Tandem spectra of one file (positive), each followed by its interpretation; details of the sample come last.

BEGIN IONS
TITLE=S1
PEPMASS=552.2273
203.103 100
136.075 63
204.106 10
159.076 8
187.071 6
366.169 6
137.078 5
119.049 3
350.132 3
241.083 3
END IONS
Tentatively CC(NC(=O)C(N)CC(=O)O)C(=O)NC(Cc1ccc(O)cc1)C(=O)N1CCCC1C(=O)NC(CO)C(=O)O or a related isomer (C24H33N5O10, [M+H]+). Estimated probability 0.55. Retention time: 63 s.
Peak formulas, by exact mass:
  136.075: C8H10NO+
  159.076: C6H11N2O3+
  187.071: C7H11N2O4+
  203.103: C8H15N2O4+
  366.169: C22H24NO4+
Candidates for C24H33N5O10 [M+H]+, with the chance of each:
  CC(NC(=O)C(N)CC(=O)O)C(=O)NC(Cc1ccc(O)cc1)C(=O)N1CCCC1C(=O)NC(CO)C(=O)O 55%
  not listed 45%

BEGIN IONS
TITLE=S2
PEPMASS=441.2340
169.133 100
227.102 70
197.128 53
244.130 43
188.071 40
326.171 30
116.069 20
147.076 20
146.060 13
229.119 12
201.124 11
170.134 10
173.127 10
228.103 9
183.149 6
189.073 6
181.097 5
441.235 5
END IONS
Likely formula C20H32N4O7 ([M+H]+, ion C20H33N4O7+). A better scan would help confirm this. Estimated probability 0.77. Retention time: 64 s.
Peak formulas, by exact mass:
  146.060: C9H8NO+
  147.076: C5H11N2O3+
  169.133: C9H17N2O+
  173.127: C8H17N2O2+
  181.097: C9H13N2O2+
  183.149: C10H19N2O+
  188.071: C11H10NO2+
  197.128: C10H17N2O2+
  201.124: C9H17N2O3+
  227.102: C10H15N2O4+
  229.119: C10H17N2O4+
  326.171: C15H24N3O5+
  441.235: C20H33N4O7+ precursor

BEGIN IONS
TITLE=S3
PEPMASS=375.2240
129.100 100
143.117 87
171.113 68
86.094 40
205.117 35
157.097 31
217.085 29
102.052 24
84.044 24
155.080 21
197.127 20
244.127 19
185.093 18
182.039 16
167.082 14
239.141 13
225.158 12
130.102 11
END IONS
Likely formula C16H30N4O6 ([M+H]+, ion C16H31N4O6+). Estimated probability 0.77. Retention time: 66 s.
Peak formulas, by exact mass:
  84.044: C4H6NO+
  129.100: C6H13N2O+
  143.117: C7H15N2O+
  155.080: C7H11N2O2+
  157.097: C7H13N2O2+
  167.082: C8H11N2O2+
  171.113: C8H15N2O2+
  182.039: C3H8N3O6+
  197.127: C10H17N2O2+
  205.117: C8H17N2O4+
  217.085: C13H13O3+
  225.158: C12H21N2O2+
  244.127: C10H18N3O4+

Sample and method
Organism or sample type: Staphylococcus aureus
Mass spectrometer: impact
Study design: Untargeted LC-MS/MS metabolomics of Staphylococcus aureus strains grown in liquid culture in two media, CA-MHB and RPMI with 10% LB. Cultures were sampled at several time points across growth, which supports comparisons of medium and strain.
Method: positive polarity, MS2
Strain: D712
Time: 3.75 h
Medium: CA-MHB
Title: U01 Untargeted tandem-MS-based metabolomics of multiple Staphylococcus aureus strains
